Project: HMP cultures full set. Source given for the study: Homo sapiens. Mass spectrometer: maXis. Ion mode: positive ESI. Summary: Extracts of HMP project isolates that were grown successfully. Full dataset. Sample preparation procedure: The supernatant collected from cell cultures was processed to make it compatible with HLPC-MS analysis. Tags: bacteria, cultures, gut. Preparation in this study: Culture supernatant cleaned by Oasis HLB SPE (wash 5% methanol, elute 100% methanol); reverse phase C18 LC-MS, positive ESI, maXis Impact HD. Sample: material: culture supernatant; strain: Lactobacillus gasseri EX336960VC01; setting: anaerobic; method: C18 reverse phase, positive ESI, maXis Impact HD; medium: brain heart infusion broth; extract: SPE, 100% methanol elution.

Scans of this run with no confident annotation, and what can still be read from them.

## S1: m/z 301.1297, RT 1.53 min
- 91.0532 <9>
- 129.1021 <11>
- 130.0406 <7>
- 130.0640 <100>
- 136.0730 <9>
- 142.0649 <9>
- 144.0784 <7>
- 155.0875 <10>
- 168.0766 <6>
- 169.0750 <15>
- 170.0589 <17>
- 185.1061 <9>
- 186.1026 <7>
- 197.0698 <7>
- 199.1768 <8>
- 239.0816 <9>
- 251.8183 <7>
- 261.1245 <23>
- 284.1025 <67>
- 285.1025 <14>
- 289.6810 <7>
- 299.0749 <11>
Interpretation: C15H17N4O3+; most likely C15H16N4O3 as [M+H]+. No structure assigned. Estimated probability 0.73.
Annotated peaks: 91.0532 = C7H7+; 130.0640 = C9H8N+; 142.0649 = C10H8N+; 168.0766 = C7H10N3O2+; 169.0750 = C11H9N2+; 170.0589 = C11H8NO+; 185.1061 = C12H13N2+; 186.1026 = C11H12N3+; 197.0698 = C12H9N2O+; 239.0816 = C14H11N2O2+; 261.1245 = C14H17N2O3+; 284.1025 = C15H14N3O3+

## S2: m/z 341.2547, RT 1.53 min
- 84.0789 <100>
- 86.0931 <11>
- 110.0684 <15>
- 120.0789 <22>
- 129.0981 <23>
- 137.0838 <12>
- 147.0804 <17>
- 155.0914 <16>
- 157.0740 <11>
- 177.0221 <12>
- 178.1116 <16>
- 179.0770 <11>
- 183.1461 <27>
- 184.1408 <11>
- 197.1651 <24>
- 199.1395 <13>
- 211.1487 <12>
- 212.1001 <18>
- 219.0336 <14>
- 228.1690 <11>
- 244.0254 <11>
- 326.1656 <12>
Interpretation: Ion formula probably C17H33N4O3+. This scan alone may not settle the call.

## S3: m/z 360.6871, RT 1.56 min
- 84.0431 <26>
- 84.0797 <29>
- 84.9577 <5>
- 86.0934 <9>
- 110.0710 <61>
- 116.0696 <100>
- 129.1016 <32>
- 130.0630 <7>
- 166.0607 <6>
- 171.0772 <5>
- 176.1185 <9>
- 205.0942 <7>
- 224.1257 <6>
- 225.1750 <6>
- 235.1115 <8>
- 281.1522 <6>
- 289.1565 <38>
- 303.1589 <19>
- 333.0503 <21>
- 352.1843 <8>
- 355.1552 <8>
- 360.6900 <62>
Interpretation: Low-mass fragments fit 116.0696 C5H10NO2+, 84.0797 C5H10N+. Often a marker: 84.0797 (lysine or pipecolate immonium); isomers are possible.

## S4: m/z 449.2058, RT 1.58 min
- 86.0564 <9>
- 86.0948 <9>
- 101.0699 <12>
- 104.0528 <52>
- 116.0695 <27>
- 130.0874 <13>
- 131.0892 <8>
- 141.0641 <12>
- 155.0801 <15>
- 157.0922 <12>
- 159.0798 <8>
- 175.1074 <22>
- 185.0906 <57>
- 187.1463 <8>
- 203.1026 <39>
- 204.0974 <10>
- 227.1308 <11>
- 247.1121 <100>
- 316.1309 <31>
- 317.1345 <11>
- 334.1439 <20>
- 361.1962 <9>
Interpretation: [M+H]+ of C18H32N4O7S; probably CSCCC(NC(=O)C(NC(=O)C(N)C(C)O)C(C)O)C(=O)N1CCCC1C(=O)O or a near isomer. Likely class: Carboxylic acids and derivatives. Estimated probability 0.74.
Annotated peaks: 101.0699 = C4H9N2O+; 104.0528 = C4H10NS+; 116.0695 = C5H10NO2+; 131.0892 = C7H15S+; 141.0641 = C6H9N2O2+; 155.0801 = C7H11N2O2+; 159.0798 = C11H11O+; 175.1074 = C7H15N2O3+; 185.0906 = C8H13N2O3+; 187.1463 = C14H19+; 203.1026 = C8H15N2O4+; 204.0974 = C7H14N3O4+; 227.1308 = C10H19N4S+; 247.1121 = C10H19N2O3S+; 316.1309 = C13H22N3O4S+; 361.1962 = C16H29N2O7+
Ranked candidates for C18H32N4O7S [M+H]+: CSCCC(NC(=O)C(NC(=O)C(N)C(C)O)C(C)O)C(=O)N1CCCC1C(=O)O: 74%; not listed: 26%

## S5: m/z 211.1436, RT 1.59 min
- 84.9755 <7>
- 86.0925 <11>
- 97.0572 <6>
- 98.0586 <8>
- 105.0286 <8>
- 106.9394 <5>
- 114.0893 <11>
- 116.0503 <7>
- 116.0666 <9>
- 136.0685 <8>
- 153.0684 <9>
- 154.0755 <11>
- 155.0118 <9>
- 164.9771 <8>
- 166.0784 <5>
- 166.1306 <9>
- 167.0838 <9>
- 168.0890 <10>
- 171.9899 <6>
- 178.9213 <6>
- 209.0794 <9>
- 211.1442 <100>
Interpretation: Ion formula probably C11H19N2O2+.

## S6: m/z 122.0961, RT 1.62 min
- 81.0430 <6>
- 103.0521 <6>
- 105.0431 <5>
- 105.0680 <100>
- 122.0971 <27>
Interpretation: Ion formula probably C8H12N+. This scan alone may not settle the call.

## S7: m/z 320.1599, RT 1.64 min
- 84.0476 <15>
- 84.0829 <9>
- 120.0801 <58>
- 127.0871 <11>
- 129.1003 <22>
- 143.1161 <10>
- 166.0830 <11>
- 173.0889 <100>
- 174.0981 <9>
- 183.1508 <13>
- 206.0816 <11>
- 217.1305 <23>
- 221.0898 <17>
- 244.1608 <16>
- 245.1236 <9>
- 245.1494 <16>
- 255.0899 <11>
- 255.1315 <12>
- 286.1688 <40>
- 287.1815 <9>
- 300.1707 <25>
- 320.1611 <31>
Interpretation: Ion formula probably C16H22N3O4+.

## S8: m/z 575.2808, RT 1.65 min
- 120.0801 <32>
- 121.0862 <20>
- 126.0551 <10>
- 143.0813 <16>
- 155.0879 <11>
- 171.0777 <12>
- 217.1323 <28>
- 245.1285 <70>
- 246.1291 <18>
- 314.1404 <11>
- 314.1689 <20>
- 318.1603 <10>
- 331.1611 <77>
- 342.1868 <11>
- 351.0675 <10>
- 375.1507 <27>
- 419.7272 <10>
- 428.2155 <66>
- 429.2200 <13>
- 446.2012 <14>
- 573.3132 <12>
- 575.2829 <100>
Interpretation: Ion formula probably C27H39N6O8+. Estimated probability 0.58.
Annotated peaks: 121.0862 = C5H13O3+; 126.0551 = C6H8NO2+; 143.0813 = C6H11N2O2+; 171.0777 = C10H9N3+•; 217.1323 = C13H17N2O+; 245.1285 = C14H17N2O2+; 314.1689 = C14H24N3O5+; 331.1611 = C13H23N4O6+; 342.1868 = C12H28N3O8+; 351.0675 = C12H11N6O7+; 375.1507 = C14H23N4O8+; 446.2012 = C21H28N5O6+; 575.2829 = C27H39N6O8+ precursor
Ranked candidates for C27H38N6O8 [M+H]+: NC(=O)CCC(NC(=O)C1CCCN1C(=O)C1CCCN1C(=O)C(N)Cc1ccccc1)C(=O)NC(CO)C(=O)O: 32%; not listed: 68%

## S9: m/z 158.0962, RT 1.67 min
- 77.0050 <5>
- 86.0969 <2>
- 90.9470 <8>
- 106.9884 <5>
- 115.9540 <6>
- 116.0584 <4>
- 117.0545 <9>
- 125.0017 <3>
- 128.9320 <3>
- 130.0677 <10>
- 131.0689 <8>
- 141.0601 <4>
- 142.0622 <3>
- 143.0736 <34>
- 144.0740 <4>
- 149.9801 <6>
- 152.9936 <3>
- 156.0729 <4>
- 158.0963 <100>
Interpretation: C11H12N+; most likely C11H11N as [M+H]+. No structure assigned.

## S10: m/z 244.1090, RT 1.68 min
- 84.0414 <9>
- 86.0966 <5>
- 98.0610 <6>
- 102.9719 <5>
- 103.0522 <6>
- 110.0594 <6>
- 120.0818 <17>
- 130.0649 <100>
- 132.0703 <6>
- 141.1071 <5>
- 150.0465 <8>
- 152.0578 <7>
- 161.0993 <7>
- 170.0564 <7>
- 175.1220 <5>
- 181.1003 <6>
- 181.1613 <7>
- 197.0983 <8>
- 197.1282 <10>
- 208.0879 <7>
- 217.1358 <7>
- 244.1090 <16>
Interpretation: C13H14N3O2+; most likely C13H13N3O2 as [M+H]+. No structure assigned. This scan alone may not settle the call. Estimated probability 0.78.
Annotated peaks: 110.0594 = C6H8NO+; 130.0649 = C9H8N+; 244.1090 = C13H14N3O2+ precursor

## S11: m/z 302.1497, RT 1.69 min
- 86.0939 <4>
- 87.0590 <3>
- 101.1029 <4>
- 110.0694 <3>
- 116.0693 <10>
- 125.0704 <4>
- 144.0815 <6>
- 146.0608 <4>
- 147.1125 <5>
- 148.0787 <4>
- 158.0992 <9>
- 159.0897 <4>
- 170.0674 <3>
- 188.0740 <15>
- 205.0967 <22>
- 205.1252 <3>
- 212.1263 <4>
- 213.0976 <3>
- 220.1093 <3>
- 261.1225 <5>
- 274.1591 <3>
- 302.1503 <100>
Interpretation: The ion is C16H20N3O3+. This scan alone may not settle the call.

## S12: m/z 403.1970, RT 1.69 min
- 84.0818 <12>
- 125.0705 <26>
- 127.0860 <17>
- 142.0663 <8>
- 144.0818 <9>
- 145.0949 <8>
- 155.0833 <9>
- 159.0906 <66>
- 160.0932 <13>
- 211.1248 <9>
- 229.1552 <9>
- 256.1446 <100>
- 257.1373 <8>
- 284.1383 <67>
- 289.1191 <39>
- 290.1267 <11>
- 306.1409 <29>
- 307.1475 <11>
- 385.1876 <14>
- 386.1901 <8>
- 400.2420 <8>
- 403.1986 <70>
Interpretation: Tentatively CC(O)C(NC(=O)C(Cc1c[nH]c2ccccc12)NC(=O)C1CCCN1)C(=O)O or a related isomer (C20H26N4O5, [M+H]+). Likely class: Carboxylic acids and derivatives. Estimated probability 0.63.
Annotated peaks: 125.0705 = C6H9N2O+; 127.0860 = C6H11N2O+; 159.0906 = C10H11N2+; 229.1552 = C11H21N2O3+; 256.1446 = C15H18N3O+; 284.1383 = C16H18N3O2+; 289.1191 = C15H17N2O4+; 290.1267 = C18H16N3O+; 385.1876 = C20H25N4O4+; 403.1986 = C20H27N4O5+ precursor
Ranked candidates for C20H26N4O5 [M+H]+: CC(O)C(NC(=O)C(Cc1c[nH]c2ccccc12)NC(=O)C1CCCN1)C(=O)O: 63%; not listed: 37%

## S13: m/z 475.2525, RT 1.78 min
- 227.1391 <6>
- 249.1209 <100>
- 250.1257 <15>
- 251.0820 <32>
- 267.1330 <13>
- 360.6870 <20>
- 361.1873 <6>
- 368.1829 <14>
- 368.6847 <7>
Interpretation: The ion is C22H36N4NaO6+. This scan alone may not settle the call. Estimated probability 0.93.

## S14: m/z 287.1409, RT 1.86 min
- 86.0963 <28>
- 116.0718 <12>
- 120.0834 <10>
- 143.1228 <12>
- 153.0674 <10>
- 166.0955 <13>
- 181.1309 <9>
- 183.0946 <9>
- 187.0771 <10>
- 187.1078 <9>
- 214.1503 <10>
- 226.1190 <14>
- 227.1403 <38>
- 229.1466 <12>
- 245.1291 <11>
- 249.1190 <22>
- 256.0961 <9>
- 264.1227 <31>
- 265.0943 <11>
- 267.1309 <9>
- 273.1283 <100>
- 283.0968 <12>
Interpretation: Precursor loses C2H2O to 245.1291. Low-mass fragments fit 86.0963 C5H12N+. Often a marker: 86.0963 (leucine or isoleucine immonium); isomers are possible.

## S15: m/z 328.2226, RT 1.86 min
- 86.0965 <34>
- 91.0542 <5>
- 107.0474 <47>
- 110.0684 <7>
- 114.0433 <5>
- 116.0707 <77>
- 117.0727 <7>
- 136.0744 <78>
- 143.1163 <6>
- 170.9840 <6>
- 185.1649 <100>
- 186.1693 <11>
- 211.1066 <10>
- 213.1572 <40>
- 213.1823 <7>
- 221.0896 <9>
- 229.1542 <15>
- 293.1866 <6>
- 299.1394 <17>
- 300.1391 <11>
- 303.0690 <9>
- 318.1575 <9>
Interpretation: C16H30N3O4+; most likely C16H29N3O4 as [M+H]+. No structure assigned. This scan alone may not settle the call. Estimated probability 0.77.
Annotated peaks: 86.0965 = C5H12N+; 91.0542 = C7H7+; 107.0474 = C5H5N3+•; 116.0707 = C5H10NO2+; 136.0744 = C8H10NO+; 143.1163 = C7H15N2O+; 185.1649 = C10H21N2O+; 211.1066 = C10H15N2O3+; 229.1542 = C11H21N2O3+; 293.1866 = C16H25N2O3+
Ranked candidates for C16H29N3O4 [M+H]+: Ile-Val-Pro, CCC(C)C(N)C(=O)NC(C(=O)N1CCCC1C(=O)O)C(C)C: 15%; Leu-Val-Pro, CC(C)CC(N)C(=O)NC(C(=O)N1CCCC1C(=O)O)C(C)C: 13%; Val-Leu-Pro, CC(C)CC(NC(=O)C(N)C(C)C)C(=O)N1CCCC1C(=O)O: 8%; Val-Ile-Pro, CCC(C)C(NC(=O)C(N)C(C)C)C(=O)N1CCCC1C(=O)O: 7%; not listed: 57%

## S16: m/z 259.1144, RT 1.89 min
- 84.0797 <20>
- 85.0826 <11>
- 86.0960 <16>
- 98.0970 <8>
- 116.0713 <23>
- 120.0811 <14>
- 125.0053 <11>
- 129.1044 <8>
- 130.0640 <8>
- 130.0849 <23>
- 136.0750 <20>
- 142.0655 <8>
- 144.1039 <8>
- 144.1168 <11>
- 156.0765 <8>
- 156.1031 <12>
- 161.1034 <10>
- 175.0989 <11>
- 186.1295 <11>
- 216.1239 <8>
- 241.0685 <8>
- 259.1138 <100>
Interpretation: Low-mass fragments fit 86.0960 C5H12N+, 84.0797 C5H10N+. Often a marker: 86.0960 (leucine or isoleucine immonium), 84.0797 (lysine or pipecolate immonium); isomers are possible.

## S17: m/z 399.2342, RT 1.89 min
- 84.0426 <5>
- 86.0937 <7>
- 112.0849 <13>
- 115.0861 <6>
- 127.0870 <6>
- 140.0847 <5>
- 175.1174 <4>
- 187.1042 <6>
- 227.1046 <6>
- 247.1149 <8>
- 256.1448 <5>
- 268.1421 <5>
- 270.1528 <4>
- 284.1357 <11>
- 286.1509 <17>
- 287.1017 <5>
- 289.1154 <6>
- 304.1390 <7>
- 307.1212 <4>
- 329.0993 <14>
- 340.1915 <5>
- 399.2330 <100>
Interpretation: C17H31N6O5+; most likely C17H30N6O5 as [M+H]+. No structure assigned. This scan alone may not settle the call. Estimated probability 0.75.
Annotated peaks: 115.0861 = C5H11N2O+; 127.0870 = C6H11N2O+; 175.1174 = C6H15N4O2+; 247.1149 = C7H15N6O4+; 256.1448 = C15H18N3O+; 286.1509 = C11H20N5O4+; 304.1390 = C14H18N5O3+; 399.2330 = C17H31N6O5+ precursor

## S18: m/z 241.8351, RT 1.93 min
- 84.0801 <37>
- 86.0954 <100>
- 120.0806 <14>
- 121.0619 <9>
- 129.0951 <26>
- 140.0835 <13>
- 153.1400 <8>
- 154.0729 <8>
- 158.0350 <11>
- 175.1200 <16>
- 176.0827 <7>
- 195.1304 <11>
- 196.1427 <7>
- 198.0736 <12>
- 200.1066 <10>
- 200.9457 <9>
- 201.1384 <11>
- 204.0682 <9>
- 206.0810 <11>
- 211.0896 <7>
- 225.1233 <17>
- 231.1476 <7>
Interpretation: Unknown.

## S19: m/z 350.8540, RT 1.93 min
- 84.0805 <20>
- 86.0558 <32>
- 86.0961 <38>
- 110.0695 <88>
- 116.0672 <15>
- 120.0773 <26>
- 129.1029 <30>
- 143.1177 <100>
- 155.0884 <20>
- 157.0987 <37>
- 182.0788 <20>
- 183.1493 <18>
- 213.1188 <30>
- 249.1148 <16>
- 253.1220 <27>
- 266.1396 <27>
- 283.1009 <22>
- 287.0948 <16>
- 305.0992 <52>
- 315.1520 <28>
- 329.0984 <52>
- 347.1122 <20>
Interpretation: Low-mass fragments fit 129.1029 C6H13N2O+, 86.0961 C5H12N+, 84.0805 C5H10N+. Often a marker: 86.0961 (leucine or isoleucine immonium), 84.0805 (lysine or pipecolate immonium); isomers are possible.

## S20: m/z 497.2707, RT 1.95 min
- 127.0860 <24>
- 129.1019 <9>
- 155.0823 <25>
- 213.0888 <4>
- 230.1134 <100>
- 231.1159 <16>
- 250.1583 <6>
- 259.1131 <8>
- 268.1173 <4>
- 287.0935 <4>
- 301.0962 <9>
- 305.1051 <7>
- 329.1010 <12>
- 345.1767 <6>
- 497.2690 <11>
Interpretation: Tentatively CCC(C)C(NC(=O)C1CCCN1C(=O)CN)C(=O)N1CCCC1C(=O)NC(CC(N)=O)C(=O)O or a related isomer (C22H36N6O7, [M+H]+). Estimated probability 0.52.
Annotated peaks: 127.0860 = C6H11N2O+; 129.1019 = C6H13N2O+; 230.1134 = C9H16N3O4+; 250.1583 = C18H20N+; 259.1131 = C8H15N6O4+; 345.1767 = C14H25N4O6+; 497.2690 = C22H37N6O7+ precursor
Ranked candidates for C22H36N6O7 [M+H]+: CCC(C)C(NC(=O)C1CCCN1C(=O)CN)C(=O)N1CCCC1C(=O)NC(CC(N)=O)C(=O)O: 30%; CC(C)CC(NC(=O)C1CCCN1C(=O)CN)C(=O)N1CCCC1C(=O)NC(CC(N)=O)C(=O)O (in silico): 10%; not listed: 60%

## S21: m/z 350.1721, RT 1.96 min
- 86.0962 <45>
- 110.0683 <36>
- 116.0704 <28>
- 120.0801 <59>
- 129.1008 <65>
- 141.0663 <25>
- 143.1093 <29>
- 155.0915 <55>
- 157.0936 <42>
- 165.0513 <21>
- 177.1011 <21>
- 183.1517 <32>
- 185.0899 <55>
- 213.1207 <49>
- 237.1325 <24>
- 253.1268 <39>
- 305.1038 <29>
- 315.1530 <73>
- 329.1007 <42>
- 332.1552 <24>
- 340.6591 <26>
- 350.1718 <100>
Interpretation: Ion formula probably C17H24N3O5+. This scan alone may not settle the call.

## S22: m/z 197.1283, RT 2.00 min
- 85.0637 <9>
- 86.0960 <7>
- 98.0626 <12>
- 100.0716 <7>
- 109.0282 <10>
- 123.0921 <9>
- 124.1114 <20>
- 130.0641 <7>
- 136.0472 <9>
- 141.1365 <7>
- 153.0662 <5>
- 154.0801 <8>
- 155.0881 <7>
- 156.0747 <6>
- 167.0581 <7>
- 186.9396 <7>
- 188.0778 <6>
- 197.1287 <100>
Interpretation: C10H17N2O2+; most likely C10H16N2O2 as [M+H]+. No structure assigned.
